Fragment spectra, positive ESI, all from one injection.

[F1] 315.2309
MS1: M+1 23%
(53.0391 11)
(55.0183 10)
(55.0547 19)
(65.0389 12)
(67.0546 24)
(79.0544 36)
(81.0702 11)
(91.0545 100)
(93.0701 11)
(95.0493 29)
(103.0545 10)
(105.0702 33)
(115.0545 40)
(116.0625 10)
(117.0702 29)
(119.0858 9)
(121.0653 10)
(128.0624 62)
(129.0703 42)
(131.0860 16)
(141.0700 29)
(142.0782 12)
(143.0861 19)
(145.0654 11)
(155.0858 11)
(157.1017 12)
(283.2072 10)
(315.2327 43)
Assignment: Ion C21H31O2+, likely [M+H]+ of C21H30O2; structure open. (p = 0.70). It comes off at 57 s. Energy setting: 53.
Annotated peaks: 315.2327 precursor; 283.2072 C20H27O+; 157.1017 C12H13+; 155.0858 C12H11+; 145.0654 C10H9O+; 143.0861 C11H11+; 142.0782 C11H10+•; 141.0700 C11H9+; 131.0860 C10H11+; 129.0703 C10H9+; 128.0624 C10H8+•; 121.0653 C8H9O+; 119.0858 C9H11+; 117.0702 C9H9+; 116.0625 C9H8+•; 115.0545 C9H7+; 105.0702 C8H9+; 103.0545 C8H7+; 95.0493 C6H7O+; 93.0701 C7H9+; 91.0545 C7H7+; 81.0702 C6H9+; 79.0544 C6H7+; 67.0546 C5H7+; 65.0389 C5H5+; 55.0547 C4H7+; 55.0183 C3H3O+; 53.0391 C4H5+

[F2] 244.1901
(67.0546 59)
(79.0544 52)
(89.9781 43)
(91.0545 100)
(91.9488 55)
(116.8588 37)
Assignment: Best ion formula, uncertain: C13H26NO3+. (p = 0.77) The spectrum may be mixed. It comes off at 59 s. Energy setting: 53.
Structure candidates for C13H25NO3 [M+H]+, most likely first: 6% OCC1(CNCC2CCCC2)CC(O)C(O)C1; 5% CC12CCC(O)(C(N)(CCCO)C1)C(C)(C)O2 (in silico); 89% none of these
Annotated peaks: 91.0545 C7H7+; 79.0544 C6H7+; 67.0546 C5H7+

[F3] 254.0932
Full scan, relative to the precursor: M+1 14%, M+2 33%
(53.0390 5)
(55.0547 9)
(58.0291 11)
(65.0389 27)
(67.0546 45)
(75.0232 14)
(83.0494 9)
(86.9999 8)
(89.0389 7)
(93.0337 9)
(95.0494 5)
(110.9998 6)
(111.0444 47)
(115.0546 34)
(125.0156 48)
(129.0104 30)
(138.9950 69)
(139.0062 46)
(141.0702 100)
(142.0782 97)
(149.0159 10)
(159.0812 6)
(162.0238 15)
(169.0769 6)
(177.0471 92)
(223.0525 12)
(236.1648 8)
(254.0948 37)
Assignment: Ion C13H17ClNO2+, likely [M+H]+ of C13H16ClNO2; structure open. (p = 0.74). It comes off at 60 s. Energy setting: 53.
Structure candidates for C13H16ClNO2 [M+H]+, most likely first: 35% Cyclohexanone, 2-(2-chlorophenyl)-6-hydroxy-2-(methylamino), CNC1(c2ccccc2Cl)CCCC(O)C1=O; 12% CNC1(c2ccccc2Cl)CCC(O)CC1=O; 53% none of these
Annotated peaks: 254.0948 precursor; 223.0525 C12H12ClO2+; 177.0471 C11H10Cl+; 162.0238 C10H7Cl+•; 159.0812 C11H11O+; 149.0159 C9H6Cl+; 142.0782 C11H10+•; 141.0702 C11H9+; 138.9950 C7H4ClO+; 129.0104 C6H6ClO+; 125.0156 C7H6Cl+; 115.0546 C9H7+; 111.0444 C6H7O2+; 110.9998 C6H4Cl+; 95.0494 C6H7O+; 93.0337 C6H5O+; 89.0389 C7H5+; 86.9999 C4H4Cl+; 83.0494 C5H7O+; 67.0546 C5H7+; 65.0389 C5H5+; 58.0291 C2H4NO+; 55.0547 C4H7+; 53.0390 C4H5+

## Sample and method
Organism or sample type: Rattus norvegicus
Acquired on: Thermo Q Exactive Orbitrap
Study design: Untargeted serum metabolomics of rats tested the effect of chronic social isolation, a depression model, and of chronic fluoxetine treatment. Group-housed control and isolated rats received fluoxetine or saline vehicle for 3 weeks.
Run details: time: 3 weeks treatment; treatment: fluoxetine; health: chronic social isolation (depression model); dose: 15 mg/kg/day; material: serum
Study: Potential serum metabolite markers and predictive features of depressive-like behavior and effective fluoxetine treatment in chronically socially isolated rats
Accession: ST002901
